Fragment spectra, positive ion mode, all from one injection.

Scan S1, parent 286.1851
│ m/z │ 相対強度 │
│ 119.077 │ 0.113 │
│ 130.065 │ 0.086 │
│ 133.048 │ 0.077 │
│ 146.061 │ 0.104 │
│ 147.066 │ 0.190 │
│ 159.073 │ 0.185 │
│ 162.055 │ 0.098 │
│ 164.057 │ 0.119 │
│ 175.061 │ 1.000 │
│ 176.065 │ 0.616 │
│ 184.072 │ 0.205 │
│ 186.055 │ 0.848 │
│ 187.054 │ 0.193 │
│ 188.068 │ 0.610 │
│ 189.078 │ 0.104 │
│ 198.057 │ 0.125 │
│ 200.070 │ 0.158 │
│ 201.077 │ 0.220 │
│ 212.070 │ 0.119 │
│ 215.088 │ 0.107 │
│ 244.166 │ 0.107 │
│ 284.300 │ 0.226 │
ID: Reads as calcium adduct ion (CaC15H29NNa+). Estimated probability 0.79. RT = 6.6 min

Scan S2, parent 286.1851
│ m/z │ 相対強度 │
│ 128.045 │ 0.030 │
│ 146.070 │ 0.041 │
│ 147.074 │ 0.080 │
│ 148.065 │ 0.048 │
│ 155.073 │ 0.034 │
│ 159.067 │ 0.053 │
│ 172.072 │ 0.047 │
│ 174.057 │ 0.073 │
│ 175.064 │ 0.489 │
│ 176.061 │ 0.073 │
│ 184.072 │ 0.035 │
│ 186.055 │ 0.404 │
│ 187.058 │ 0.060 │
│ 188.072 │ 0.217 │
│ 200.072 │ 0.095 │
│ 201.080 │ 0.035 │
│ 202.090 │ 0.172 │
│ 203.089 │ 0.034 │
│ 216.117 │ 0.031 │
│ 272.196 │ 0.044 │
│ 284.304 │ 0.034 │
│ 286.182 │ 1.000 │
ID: Reads as calcium adduct ion (CaC17H28N+). Estimated probability 0.81. RT = 6.6 min

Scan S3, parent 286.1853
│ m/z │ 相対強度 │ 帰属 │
│ 104.045 │ 0.033 │  │
│ 146.059 │ 0.093 │ C9H8NO+ │
│ 147.068 │ 0.067 │  │
│ 156.082 │ 0.031 │ C11H10N+ │
│ 158.058 │ 0.044 │  │
│ 174.057 │ 0.051 │ C10H8NO2+ │
│ 175.064 │ 0.525 │  │
│ 176.072 │ 0.040 │ C10H10NO2+ │
│ 185.141 │ 0.031 │  │
│ 186.057 │ 0.701 │ C11H8NO2+ │
│ 187.058 │ 0.122 │  │
│ 188.073 │ 0.194 │ C11H10NO2+ │
│ 200.070 │ 0.032 │ C12H10NO2+ │
│ 201.075 │ 0.061 │  │
│ 202.080 │ 0.043 │  │
│ 217.140 │ 0.032 │  │
│ 226.116 │ 0.032 │  │
│ 238.108 │ 0.035 │  │
│ 272.200 │ 0.147 │  │
│ 273.210 │ 0.053 │  │
│ 278.108 │ 0.036 │  │
│ 286.182 │ 1.000 │ C18H24NO2+ (precursor) │
ID: Ion C18H24NO2+, likely [M+H]+ of C18H23NO2; structure open. Estimated probability 0.73. RT = 6.3 min.
Candidates for C18H23NO2 [M+H]+, with the chance of each: 17% 1-hydroxy-2-(non-1-en-1-yl)quinolin-4-one, CCCCCCCC=Cc1cc(=O)c2ccccc2n1O | 83% other

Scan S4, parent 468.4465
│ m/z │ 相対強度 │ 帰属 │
│ 85.061 │ 0.082 │  │
│ 116.050 │ 0.299 │  │
│ 128.139 │ 0.125 │  │
│ 162.087 │ 0.128 │  │
│ 172.116 │ 0.505 │  │
│ 220.175 │ 0.068 │  │
│ 253.212 │ 0.117 │  │
│ 271.241 │ 0.078 │  │
│ 277.067 │ 0.107 │  │
│ 286.040 │ 0.096 │  │
│ 295.200 │ 0.078 │  │
│ 311.293 │ 0.751 │ C20H39O2+ │
│ 312.304 │ 0.114 │  │
│ 328.318 │ 0.413 │ C20H42NO2+ │
│ 330.126 │ 0.078 │  │
│ 340.267 │ 0.085 │  │
│ 368.346 │ 1.000 │  │
│ 369.347 │ 0.242 │  │
│ 426.285 │ 0.075 │  │
│ 449.302 │ 0.075 │  │
│ 465.305 │ 0.093 │  │
ID: [M+H]+ of C29H57NO3; a weak lead is CCCCCCCCCCCCCCCCCC(=O)OCCN1C(C)(C)CC(O)CC1(C)C or something close to it. A better scan would help confirm this. Estimated probability 0.56. RT = 6.7 min.
Candidates for C29H57NO3 [M+H]+, with the chance of each: 56% CCCCCCCCCCCCCCCCCC(=O)OCCN1C(C)(C)CC(O)CC1(C)C | 44% other

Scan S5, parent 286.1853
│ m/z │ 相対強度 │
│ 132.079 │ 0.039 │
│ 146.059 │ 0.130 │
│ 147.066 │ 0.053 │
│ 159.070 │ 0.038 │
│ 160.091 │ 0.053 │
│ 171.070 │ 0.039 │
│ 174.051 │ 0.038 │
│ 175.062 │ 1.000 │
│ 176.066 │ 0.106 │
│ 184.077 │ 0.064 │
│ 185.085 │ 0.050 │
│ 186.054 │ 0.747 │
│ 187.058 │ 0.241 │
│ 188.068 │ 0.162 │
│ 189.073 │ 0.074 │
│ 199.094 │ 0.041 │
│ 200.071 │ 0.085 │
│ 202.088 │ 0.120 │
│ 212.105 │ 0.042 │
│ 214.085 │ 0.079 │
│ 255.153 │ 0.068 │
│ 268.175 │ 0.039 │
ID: Reads as calcium adduct ion (CaC15H29NNa+). Estimated probability 0.79. RT = 6.8 min

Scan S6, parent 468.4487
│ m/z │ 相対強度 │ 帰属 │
│ 85.073 │ 0.080 │  │
│ 102.096 │ 0.115 │  │
│ 158.994 │ 0.083 │  │
│ 172.111 │ 0.138 │  │
│ 212.107 │ 0.075 │  │
│ 286.030 │ 0.063 │  │
│ 288.201 │ 0.075 │  │
│ 311.299 │ 0.736 │  │
│ 311.767 │ 0.089 │  │
│ 312.287 │ 0.135 │ C19H38NO2+ │
│ 313.299 │ 0.083 │  │
│ 328.326 │ 0.057 │  │
│ 329.325 │ 0.115 │  │
│ 368.188 │ 0.037 │  │
│ 368.349 │ 1.000 │ C23H46NO2+ │
│ 369.364 │ 0.103 │  │
│ 468.445 │ 0.279 │ C29H58NO3+ (precursor) │
ID: [M+H]+ of C29H57NO3; a weak lead is CCCCCCCCCCCCCCCCCC(=O)OCCN1C(C)(C)CC(O)CC1(C)C or something close to it. Estimated probability 0.58. RT = 6.6 min.
Candidates for C29H57NO3 [M+H]+, with the chance of each: 58% CCCCCCCCCCCCCCCCCC(=O)OCCN1C(C)(C)CC(O)CC1(C)C | 42% other

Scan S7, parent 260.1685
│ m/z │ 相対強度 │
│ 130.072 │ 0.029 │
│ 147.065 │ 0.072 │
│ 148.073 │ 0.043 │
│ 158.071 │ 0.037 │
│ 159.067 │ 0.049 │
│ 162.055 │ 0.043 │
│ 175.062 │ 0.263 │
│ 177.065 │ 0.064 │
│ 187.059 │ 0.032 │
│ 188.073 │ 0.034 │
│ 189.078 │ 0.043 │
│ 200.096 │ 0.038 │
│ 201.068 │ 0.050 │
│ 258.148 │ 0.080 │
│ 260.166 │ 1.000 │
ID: Reads as calcium adduct ion (CaC15H26N+). A better scan would help confirm this. Estimated probability 0.70. RT = 6.7 min

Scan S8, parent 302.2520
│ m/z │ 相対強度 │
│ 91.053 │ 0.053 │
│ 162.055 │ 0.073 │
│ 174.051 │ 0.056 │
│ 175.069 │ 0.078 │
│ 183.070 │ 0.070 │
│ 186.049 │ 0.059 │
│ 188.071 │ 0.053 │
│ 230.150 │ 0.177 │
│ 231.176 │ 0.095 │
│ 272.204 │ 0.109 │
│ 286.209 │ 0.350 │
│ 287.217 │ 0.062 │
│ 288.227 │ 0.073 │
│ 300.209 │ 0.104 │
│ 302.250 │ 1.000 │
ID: Tentative composition C20H32NO+. A better scan would help confirm this. RT = 6.6 min

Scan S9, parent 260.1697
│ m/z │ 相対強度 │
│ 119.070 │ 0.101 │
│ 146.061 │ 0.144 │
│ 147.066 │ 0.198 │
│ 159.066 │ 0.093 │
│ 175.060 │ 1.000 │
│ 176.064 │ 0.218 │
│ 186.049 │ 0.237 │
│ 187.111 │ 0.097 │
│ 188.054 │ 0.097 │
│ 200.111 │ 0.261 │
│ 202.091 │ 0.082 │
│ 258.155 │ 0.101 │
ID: Reads as calcium adduct ion (CaC15H26N+). A better scan would help confirm this. Estimated probability 0.69. RT = 6.5 min

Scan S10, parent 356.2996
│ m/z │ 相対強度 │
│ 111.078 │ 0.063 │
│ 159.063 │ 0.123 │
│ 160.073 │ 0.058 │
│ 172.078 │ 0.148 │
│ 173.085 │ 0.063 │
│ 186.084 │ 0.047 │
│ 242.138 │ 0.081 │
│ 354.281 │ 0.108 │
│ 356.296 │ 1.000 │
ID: Tentative composition C24H38NO+. A better scan would help confirm this. RT = 6.3 min

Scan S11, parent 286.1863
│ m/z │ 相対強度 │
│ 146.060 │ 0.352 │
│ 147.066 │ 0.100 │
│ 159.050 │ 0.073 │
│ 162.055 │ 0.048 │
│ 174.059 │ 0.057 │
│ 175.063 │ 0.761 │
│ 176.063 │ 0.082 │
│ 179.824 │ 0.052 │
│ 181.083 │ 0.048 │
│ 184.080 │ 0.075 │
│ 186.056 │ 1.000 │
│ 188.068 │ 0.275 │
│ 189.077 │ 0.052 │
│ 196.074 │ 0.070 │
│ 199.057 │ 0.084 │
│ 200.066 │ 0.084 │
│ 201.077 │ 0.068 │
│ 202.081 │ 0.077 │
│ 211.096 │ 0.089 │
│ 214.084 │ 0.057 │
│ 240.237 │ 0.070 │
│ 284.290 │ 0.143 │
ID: Reads as calcium adduct ion (CaC15H29NNa+). Estimated probability 0.79. RT = 6.5 min

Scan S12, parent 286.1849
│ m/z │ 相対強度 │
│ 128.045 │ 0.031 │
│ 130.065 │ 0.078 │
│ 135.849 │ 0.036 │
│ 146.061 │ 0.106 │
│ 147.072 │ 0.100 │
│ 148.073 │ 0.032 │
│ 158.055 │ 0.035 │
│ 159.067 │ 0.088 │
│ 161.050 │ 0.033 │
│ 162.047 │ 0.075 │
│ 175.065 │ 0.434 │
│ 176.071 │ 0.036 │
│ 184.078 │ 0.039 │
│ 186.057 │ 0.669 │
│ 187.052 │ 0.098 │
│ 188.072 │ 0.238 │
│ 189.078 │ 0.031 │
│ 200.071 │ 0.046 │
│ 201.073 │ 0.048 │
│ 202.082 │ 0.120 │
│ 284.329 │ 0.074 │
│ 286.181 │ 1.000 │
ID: Reads as calcium adduct ion (CaC15H29NNa+). Estimated probability 0.79. RT = 6.7 min

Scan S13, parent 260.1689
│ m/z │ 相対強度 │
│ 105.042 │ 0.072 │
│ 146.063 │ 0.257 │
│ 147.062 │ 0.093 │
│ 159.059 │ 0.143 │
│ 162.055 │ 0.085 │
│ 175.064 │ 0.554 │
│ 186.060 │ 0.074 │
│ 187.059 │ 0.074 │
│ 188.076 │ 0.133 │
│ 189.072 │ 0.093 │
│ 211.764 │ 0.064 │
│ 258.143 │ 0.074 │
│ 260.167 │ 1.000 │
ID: Reads as calcium adduct ion (CaC15H26N+). A better scan would help confirm this. Estimated probability 0.67. RT = 6.5 min

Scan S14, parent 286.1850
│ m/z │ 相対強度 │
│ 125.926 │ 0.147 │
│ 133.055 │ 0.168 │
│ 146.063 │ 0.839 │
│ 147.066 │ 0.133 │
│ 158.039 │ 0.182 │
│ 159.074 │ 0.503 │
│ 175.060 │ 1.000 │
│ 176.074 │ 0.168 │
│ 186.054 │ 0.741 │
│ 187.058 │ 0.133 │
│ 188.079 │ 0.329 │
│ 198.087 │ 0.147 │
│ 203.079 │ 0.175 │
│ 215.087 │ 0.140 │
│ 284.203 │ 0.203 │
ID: Reads as calcium adduct ion (CaC17H28N+). Estimated probability 0.58. RT = 6.8 min

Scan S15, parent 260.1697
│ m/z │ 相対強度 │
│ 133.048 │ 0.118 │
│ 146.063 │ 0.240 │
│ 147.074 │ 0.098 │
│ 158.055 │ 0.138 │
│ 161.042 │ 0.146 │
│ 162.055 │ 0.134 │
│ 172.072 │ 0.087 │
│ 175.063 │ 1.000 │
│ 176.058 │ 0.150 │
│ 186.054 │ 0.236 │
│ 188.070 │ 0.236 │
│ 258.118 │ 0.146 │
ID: Reads as calcium adduct ion (CaC15H26N+). A better scan would help confirm this. Estimated probability 0.66. RT = 6.5 min

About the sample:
Species: Pseudomonas aeruginosa
Mass spectrometer: microTOF LC
Extract: ethyl acetate/methanol
Strain: PA14
Genotype: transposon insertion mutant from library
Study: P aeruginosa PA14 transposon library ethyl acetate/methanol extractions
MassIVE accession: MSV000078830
